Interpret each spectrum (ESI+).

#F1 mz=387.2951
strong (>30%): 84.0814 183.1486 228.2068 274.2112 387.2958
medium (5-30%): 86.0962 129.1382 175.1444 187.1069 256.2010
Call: Low-mass fragments fit 129.1382 C7H17N2+, 86.0962 C5H12N+, 84.0814 C5H10N+. Candidate ion formulas, none certain: C19H39N4O4+ 0.22. It comes off at 45 s.

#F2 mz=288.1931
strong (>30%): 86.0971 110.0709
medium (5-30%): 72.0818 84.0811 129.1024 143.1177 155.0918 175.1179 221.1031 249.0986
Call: Low-mass fragments fit 143.1177 C7H15N2O+, 110.0709 C5H8N3+, 84.0811 C5H10N+. It comes off at 36 s.

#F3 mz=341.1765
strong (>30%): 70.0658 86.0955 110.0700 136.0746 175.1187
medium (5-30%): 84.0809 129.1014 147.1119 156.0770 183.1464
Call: Low-mass fragments fit 86.0955 C5H12N+, 84.0809 C5H10N+. It comes off at 74 s.

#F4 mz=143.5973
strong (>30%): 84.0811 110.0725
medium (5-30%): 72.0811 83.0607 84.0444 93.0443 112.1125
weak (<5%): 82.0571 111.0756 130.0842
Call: No confident match or formula. It comes off at 12 s.

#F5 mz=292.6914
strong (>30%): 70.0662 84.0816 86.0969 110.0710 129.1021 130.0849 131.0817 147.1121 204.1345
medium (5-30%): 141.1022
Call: Low-mass fragments fit 86.0969 C5H12N+. It comes off at 44 s.

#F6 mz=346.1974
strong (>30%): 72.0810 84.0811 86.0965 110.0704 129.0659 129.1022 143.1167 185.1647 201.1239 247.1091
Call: C15H28N3O6+; most likely C15H27N3O6 as [M+H]+. No structure assigned. A better scan would help confirm this. Estimated probability 0.75. It comes off at 41 s.
Ranked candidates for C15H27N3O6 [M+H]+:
  Leu-Val-Asp, CC(C)CC(N)C(=O)NC(C(=O)NC(CC(=O)O)C(=O)O)C(C)C, p=28%
  Ile-Val-Asp, CCC(C)C(N)C(=O)NC(C(=O)NC(CC(=O)O)C(=O)O)C(C)C, p=7%
  none of these, p=65%
Peak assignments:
  72.0810 C4H10N+
  84.0811 C5H10N+
  86.0965 C5H12N+
  110.0704 C5H8N3+
  129.0659 C5H9N2O2+
  143.1167 C7H15N2O+
  185.1647 C10H21N2O+ (C5H7NO5 lost)

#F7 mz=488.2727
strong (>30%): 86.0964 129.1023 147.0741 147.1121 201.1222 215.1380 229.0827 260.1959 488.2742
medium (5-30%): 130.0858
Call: Low-mass fragments fit 147.1121 C6H15N2O2+, 86.0964 C5H12N+. It comes off at 82 s.

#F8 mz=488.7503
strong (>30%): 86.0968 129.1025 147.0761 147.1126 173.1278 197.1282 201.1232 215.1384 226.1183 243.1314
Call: Low-mass fragments fit 147.1126 C6H15N2O2+, 147.0761 C5H11N2O3+, 86.0968 C5H12N+. It comes off at 77 s.

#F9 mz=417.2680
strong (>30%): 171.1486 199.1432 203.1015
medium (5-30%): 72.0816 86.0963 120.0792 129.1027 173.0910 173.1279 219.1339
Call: Low-mass fragments fit 173.0910 C7H13N2O3+, 86.0963 C5H12N+. It comes off at 75 s.

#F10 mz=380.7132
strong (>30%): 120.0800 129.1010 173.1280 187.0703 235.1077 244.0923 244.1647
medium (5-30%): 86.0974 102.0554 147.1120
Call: Low-mass fragments fit 173.1280 C8H17N2O2+, 147.1120 C6H15N2O2+, 102.0554 C4H8NO2+. It comes off at 62 s.

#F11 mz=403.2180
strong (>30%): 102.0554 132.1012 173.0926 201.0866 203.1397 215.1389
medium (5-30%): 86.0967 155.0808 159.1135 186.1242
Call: C17H31N4O7+; most likely C17H30N4O7 as [M+H]+. No structure assigned. Estimated probability 0.92. It comes off at 78 s.
Peak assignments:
  86.0967 C5H12N+
  102.0554 C4H8NO2+
  132.1012 C6H14NO2+
  155.0808 C7H11N2O2+
  201.0866 C8H13N2O4+
  215.1389 C10H19N2O3+ (C7H12N2O4 lost)

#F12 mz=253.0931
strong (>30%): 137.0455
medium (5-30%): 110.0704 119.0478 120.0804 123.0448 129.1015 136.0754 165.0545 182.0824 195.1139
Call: [M+H]+ of C10H12N4O4, probably Deoxyinosine, O=c1[nH]cnc2c1ncn2C1CC(O)C(CO)O1. Estimated probability 0.73. It comes off at 24 s.
Ranked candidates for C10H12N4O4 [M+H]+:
  Deoxyinosine, O=c1[nH]cnc2c1ncn2C1CC(O)C(CO)O1, p=73%
  none of these, p=27%
Peak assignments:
  110.0704 C5H8N3+ (C5H5NO4 lost)
  136.0754 C8H10NO+ (C2H3N3O3 lost)
  137.0455 C5H5N4O+ (*n1cnc2c(=O)[nH]cnc21)

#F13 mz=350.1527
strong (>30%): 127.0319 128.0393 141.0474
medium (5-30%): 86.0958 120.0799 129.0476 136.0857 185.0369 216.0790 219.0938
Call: Candidate ion formulas, none certain: C17H24N3O3S+ 0.58. The first would be C17H23N3O3S as [M+H]+. Assuming C17H24N3O3S+: assigned ions: 219.0938 C12H15N2S+, 216.0790 C8H14N3O2S+, 185.0369 C7H9N2O2S+, 141.0474 C6H9N2S+, 136.0857 C7H10N3+, 129.0476 C5H9N2S+, 127.0319 C5H7N2S+, 86.0958 C5H12N+. It comes off at 78 s.

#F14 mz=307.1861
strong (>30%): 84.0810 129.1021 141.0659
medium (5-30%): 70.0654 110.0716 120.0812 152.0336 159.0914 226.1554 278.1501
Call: Low-mass fragments fit 84.0810 C5H10N+, 70.0654 C4H8N+. Candidate ion formulas, none certain: C13H27N2O6+ 0.16. It comes off at 42 s.

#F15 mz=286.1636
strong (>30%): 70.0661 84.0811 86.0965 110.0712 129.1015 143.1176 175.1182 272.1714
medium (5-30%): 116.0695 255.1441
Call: Low-mass fragments fit 143.1176 C7H15N2O+, 116.0695 C5H10NO2+, 86.0965 C5H12N+, 84.0811 C5H10N+. It comes off at 41 s.

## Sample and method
Source given for the study: food metagenome
MS platform: maXis
Study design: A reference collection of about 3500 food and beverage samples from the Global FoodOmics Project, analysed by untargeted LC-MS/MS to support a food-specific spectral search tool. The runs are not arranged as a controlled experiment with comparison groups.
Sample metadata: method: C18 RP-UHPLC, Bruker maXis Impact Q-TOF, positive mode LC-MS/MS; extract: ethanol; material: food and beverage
Title: Global Foodomics dataset 3500
Repository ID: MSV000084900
